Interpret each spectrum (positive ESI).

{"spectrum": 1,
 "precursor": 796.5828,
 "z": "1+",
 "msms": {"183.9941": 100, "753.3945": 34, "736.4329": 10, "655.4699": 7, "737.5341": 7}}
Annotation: Best ion formula, uncertain: C45H83NO8P+. Observed at 1186 s.
Annotated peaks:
  655.4699 C37H68O7P+ loss of C8H15NO

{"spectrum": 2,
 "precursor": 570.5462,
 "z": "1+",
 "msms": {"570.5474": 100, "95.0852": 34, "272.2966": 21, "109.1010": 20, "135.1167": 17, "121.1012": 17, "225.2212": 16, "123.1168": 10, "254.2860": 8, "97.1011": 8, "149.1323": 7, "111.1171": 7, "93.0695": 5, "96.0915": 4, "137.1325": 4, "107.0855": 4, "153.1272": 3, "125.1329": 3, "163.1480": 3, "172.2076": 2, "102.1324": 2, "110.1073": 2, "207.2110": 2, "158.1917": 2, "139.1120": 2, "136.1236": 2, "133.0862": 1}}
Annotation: Low-mass fragments fit 163.1480 C12H19+, 153.1272 C10H17O+, 149.1323 C11H17+, 137.1325 C10H17+, 135.1167 C10H15+, 125.1329 C9H17+, 123.1168 C9H15+, 121.1012 C9H13+, 111.1171 C8H15+, 109.1010 C8H13+, 107.0855 C8H11+, 97.1011 C7H13+, 95.0852 C7H11+, 93.0695 C7H9+. Observed at 1189 s.

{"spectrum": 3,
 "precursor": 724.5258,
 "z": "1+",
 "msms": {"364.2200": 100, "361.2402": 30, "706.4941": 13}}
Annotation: Best ion formula, uncertain: C41H75NO7P+. This scan alone may not settle the call. Observed at 1211 s.

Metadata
Source: Homo sapiens
Acquired on: LTQ Velos ETD
Sample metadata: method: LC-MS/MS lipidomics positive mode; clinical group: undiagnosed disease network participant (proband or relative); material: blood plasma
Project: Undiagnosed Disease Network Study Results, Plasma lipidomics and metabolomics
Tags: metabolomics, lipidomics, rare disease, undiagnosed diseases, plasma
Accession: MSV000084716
